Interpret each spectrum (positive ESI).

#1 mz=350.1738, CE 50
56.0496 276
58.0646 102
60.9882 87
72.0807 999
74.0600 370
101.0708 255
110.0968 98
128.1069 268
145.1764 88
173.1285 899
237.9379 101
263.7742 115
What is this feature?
Tentatively Thr-Val-Met, CSCCC(NC(=O)C(NC(=O)C(N)C(C)O)C(C)C)C(=O)O or a related isomer (C14H27N3O5S, [M+H]+). Likely class: Carboxylic acids and derivatives. (p = 0.66). Eluted at 285 s.
Ranked candidates for C14H27N3O5S [M+H]+: Thr-Val-Met, CSCCC(NC(=O)C(NC(=O)C(N)C(C)O)C(C)C)C(=O)O 0.66; Val-Thr-Met, CSCCC(NC(=O)C(NC(=O)C(N)C(C)C)C(C)O)C(=O)O 0.05; not listed 0.29
Peak assignments: 56.0496 = C3H6N+; 58.0646 = C3H8N+; 72.0807 = C4H10N+; 74.0600 = C3H8NO+; 101.0708 = C4H9N2O+; 110.0968 = C7H12N+; 128.1069 = C7H14NO+; 173.1285 = C8H17N2O2+

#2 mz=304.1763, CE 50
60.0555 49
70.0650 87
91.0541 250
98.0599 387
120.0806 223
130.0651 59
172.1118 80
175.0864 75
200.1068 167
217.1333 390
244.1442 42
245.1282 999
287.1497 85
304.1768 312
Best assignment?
Likely N=C(N)NCCCC1NC(=O)C(Cc2ccccc2)NC1=O or a close isomer (C15H21N5O2, [M+H]+). Likely class: Carboxylic acids and derivatives. (p = 0.76). Eluted at 285 s.
Ranked candidates for C15H21N5O2 [M+H]+: N=C(N)NCCCC1NC(=O)C(Cc2ccccc2)NC1=O 0.76; not listed 0.24
Peak assignments: 70.0650 = C4H8N+; 91.0541 = C7H7+; 98.0599 = C5H8NO+; 120.0806 = C8H10N+; 130.0651 = C9H8N+; 172.1118 = C12H14N+; 175.0864 = C10H11N2O+; 200.1068 = C13H14NO+; 217.1333 = C13H17N2O+; 244.1442 = C14H18N3O+; 245.1282 = C14H17N2O2+; 287.1497 = C15H19N4O2+; 304.1768 = C15H22N5O2+ (precursor)

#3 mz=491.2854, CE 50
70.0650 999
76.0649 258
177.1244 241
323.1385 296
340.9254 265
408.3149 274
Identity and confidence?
Composition C25H39N4O6+; not identified further. A better scan would help confirm this. Eluted at 286 s.

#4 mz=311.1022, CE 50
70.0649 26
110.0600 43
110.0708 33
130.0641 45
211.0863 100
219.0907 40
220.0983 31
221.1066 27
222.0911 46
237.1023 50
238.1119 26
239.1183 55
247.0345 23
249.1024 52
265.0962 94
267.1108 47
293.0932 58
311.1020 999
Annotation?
Ion C17H15N2O4+, likely [M+H]+ of C17H14N2O4; structure open. (p = 0.83). Eluted at 286 s.
Peak assignments: 70.0649 = C4H8N+; 110.0600 = C6H8NO+; 130.0641 = C9H8N+; 211.0863 = C13H11N2O+; 219.0907 = C15H11N2+; 220.0983 = C15H12N2+•; 221.1066 = C15H13N2+; 222.0911 = C15H12NO+; 237.1023 = C15H13N2O+; 239.1183 = C15H15N2O+; 249.1024 = C16H13N2O+; 265.0962 = C16H13N2O2+; 311.1020 = C17H15N2O4+ (precursor)

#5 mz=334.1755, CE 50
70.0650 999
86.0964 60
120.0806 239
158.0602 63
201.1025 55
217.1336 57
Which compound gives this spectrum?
Tentatively Pro-Phe-Ala, CC(NC(=O)C(Cc1ccccc1)NC(=O)C1CCCN1)C(=O)O or a related isomer (C17H23N3O4, [M+H]+). (p = 0.69). Eluted at 286 s.
Ranked candidates for C17H23N3O4 [M+H]+: Pro-Phe-Ala, CC(NC(=O)C(Cc1ccccc1)NC(=O)C1CCCN1)C(=O)O 0.69; not listed 0.31
Peak assignments: 70.0650 = C4H8N+; 86.0964 = C5H12N+; 120.0806 = C8H10N+; 158.0602 = C10H8NO+; 201.1025 = C12H13N2O+; 217.1336 = C13H17N2O+

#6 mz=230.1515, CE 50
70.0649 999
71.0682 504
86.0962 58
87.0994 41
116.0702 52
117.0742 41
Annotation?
Low-mass fragments fit 116.0702 C5H10NO2+, 86.0962 C5H12N+, 70.0649 C4H8N+. Commonly read as 70.0649 (proline immonium), though other structures fit. No formula scored well. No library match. The spectrum may be mixed. Eluted at 286 s.

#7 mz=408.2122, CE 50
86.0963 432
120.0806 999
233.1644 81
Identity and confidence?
Best ion formula, uncertain: C20H30N3O6+. (p = 0.84). Eluted at 286 s.
Ranked candidates for C20H29N3O6 [M+H]+: Phe-Leu-Glu, CC(C)CC(NC(=O)C(N)Cc1ccccc1)C(=O)NC(CCC(=O)O)C(=O)O 0.11; Phe-Ile-Glu, CCC(C)C(NC(=O)C(N)Cc1ccccc1)C(=O)NC(CCC(=O)O)C(=O)O 0.04; not listed 0.85
Peak assignments: 86.0963 = C5H12N+; 120.0806 = C8H10N+; 233.1644 = C14H21N2O+

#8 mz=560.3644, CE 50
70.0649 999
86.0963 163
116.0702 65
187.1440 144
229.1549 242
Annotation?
Best ion formula, uncertain: C26H50N5O8+. Another ion of the same compound would help confirm this. (p = 0.64). Eluted at 287 s.
Peak assignments: 70.0649 = C4H8N+; 86.0963 = C5H12N+; 116.0702 = C5H10NO2+; 187.1440 = C9H19N2O2+; 229.1549 = C11H21N2O3+

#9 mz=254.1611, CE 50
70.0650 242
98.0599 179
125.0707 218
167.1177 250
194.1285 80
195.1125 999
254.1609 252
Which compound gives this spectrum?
Tentatively Verpacamide A, NC(N)=NCCCC1NC(=O)C2CCCN2C1=O or a related isomer (C11H19N5O2, [M+H]+). Likely class: Carboxylic acids and derivatives. (p = 0.59). Eluted at 287 s.
Ranked candidates for C11H19N5O2 [M+H]+: Verpacamide A, NC(N)=NCCCC1NC(=O)C2CCCN2C1=O 0.59; not listed 0.41
Peak assignments: 70.0650 = C4H8N+; 98.0599 = C5H8NO+; 125.0707 = C6H9N2O+; 167.1177 = C9H15N2O+; 194.1285 = C10H16N3O+; 195.1125 = C10H15N2O2+; 254.1609 = C11H20N5O2+ (precursor)

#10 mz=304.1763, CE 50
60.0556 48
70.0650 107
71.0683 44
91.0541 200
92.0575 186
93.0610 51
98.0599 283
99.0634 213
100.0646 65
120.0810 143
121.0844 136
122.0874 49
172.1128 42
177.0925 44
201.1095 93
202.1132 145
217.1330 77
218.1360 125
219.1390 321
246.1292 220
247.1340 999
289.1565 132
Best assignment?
Composition C15H22N5O2+; not identified further. A better scan would help confirm this. Much of the strong signal is not assigned to this ion. Eluted at 287 s.

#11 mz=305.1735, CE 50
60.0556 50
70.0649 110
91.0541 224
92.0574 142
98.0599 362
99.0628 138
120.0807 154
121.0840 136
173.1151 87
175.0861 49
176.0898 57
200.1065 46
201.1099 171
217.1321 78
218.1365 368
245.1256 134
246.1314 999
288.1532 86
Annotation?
Low-mass fragments fit 120.0807 C8H10N+, 98.0599 C5H8NO+, 91.0541 C7H7+, 70.0649 C4H8N+. Commonly read as 120.0807 (phenylalanine immonium), 91.0541 (benzyl or tropylium), though other structures fit. No formula scored well. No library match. The spectrum may be mixed. Eluted at 287 s.

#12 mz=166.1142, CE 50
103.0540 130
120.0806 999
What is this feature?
No formula scored well. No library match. The spectrum may be mixed. Eluted at 287 s.

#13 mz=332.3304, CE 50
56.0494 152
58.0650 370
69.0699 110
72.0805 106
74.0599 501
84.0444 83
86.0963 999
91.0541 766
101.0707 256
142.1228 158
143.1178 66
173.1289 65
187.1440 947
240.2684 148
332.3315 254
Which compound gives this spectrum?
Likely Benzyl-dimethyl-tetradecylammonium, CCCCCCCCCCCCCC[N+](C)(C)Cc1ccccc1 or a close isomer (C23H42N, [M]+). Likely class: Benzene and substituted derivatives. (p = 0.74) The spectrum may be mixed. Eluted at 288 s.
Ranked candidates for C23H42N [M]+: Benzyl-dimethyl-tetradecylammonium, CCCCCCCCCCCCCC[N+](C)(C)Cc1ccccc1 0.74; not listed 0.26
Peak assignments: 56.0494 = C3H6N+; 58.0650 = C3H8N+; 69.0699 = C5H9+; 72.0805 = C4H10N+; 86.0963 = C5H12N+; 91.0541 = C7H7+; 240.2684 = C16H34N+; 332.3315 = C23H42N+ (precursor)

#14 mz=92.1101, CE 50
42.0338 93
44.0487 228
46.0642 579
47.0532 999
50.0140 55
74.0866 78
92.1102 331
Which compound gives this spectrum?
Precursor loses C2H7N to 47.0532. No formula scored well. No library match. Eluted at 288 s.

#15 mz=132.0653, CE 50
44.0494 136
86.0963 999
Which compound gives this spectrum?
Composition C5H10NO3+; not identified further. A better scan would help confirm this. Much of the strong signal is not assigned to this ion. The spectrum may be mixed. Eluted at 288 s.

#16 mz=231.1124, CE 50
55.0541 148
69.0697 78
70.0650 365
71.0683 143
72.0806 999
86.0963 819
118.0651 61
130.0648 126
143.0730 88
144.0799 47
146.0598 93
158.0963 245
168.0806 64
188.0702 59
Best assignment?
[M+H]+ of C13H14N2O2, probably Tetrahydroharman-3-carboxylic acid, CC1NC(C(=O)O)Cc2c1[nH]c1ccccc21. (p = 0.76) The spectrum may be mixed. Eluted at 288 s.
Ranked candidates for C13H14N2O2 [M+H]+: Tetrahydroharman-3-carboxylic acid, CC1NC(C(=O)O)Cc2c1[nH]c1ccccc21 0.76; CC1c2c([nH]c3ccccc23)CNC1C(=O)O 0.04; not listed 0.20
Peak assignments: 55.0541 = C4H7+; 69.0697 = C5H9+; 70.0650 = C4H8N+; 72.0806 = C4H10N+; 118.0651 = C8H8N+; 130.0648 = C9H8N+ indolylmethyl (quinolinium); 144.0799 = C10H10N+; 146.0598 = C9H8NO+; 158.0963 = C11H12N+; 168.0806 = C12H10N+; 188.0702 = C11H10NO2+

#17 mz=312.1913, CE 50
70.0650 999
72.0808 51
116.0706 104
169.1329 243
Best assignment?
Tentatively Pro-Val-Pro, CC(C)C(NC(=O)C1CCCN1)C(=O)N1CCCC1C(=O)O or a related isomer (C15H25N3O4, [M+H]+). (p = 0.64). Eluted at 289 s.
Ranked candidates for C15H25N3O4 [M+H]+: Pro-Val-Pro, CC(C)C(NC(=O)C1CCCN1)C(=O)N1CCCC1C(=O)O 0.64; Val-pro-pro, CC(C)C(N)C(=O)N1CCCC1C(=O)N1CCCC1C(=O)O 0.06; not listed 0.30
Peak assignments: 70.0650 = C4H8N+; 72.0808 = C4H10N+; 116.0706 = C5H10NO2+; 169.1329 = C9H17N2O+

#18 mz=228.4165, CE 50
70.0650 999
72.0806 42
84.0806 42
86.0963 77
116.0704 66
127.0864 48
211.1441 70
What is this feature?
No formula scored well. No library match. The spectrum may be mixed. Eluted at 289 s.

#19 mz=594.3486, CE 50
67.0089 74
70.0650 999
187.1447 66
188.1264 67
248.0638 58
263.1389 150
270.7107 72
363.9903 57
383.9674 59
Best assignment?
Best ion formula, uncertain: C29H48N5O8+. (p = 0.76). Eluted at 289 s.
Peak assignments: 70.0650 = C4H8N+; 187.1447 = C9H19N2O2+; 263.1389 = C14H19N2O3+

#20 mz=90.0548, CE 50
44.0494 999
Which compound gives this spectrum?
Ion C3H8NO2+, likely [M+H]+ of C3H7NO2; structure open. (p = 0.83). Eluted at 290 s.
Ranked candidates for C3H7NO2 [M+H]+: Alanine, CC(N)C(=O)O 0.34; beta-Alanine, NCCC(=O)O 0.04; Sarcosine, CNCC(=O)O 0.04; not listed 0.58
Peak assignments: 44.0494 = C2H6N+

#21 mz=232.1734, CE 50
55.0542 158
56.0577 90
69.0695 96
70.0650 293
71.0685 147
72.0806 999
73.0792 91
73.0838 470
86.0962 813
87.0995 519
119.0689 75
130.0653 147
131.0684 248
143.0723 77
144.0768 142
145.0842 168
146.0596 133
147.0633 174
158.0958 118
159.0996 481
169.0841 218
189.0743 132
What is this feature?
Composition C11H23N2O3+; not identified further. The selected precursor is its M+1 isotope peak. Eluted at 290 s.

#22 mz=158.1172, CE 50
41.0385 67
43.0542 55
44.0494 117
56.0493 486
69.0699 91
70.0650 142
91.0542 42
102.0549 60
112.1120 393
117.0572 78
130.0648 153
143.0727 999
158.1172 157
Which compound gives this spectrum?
Ion C8H16NO2+, likely [M+H]+ of C8H15NO2; structure open. Eluted at 290 s.

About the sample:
MS platform: Thermo Orbitrap Exploris 240
Run type: pooled QC
This injection: material: Bacterial cells
Title: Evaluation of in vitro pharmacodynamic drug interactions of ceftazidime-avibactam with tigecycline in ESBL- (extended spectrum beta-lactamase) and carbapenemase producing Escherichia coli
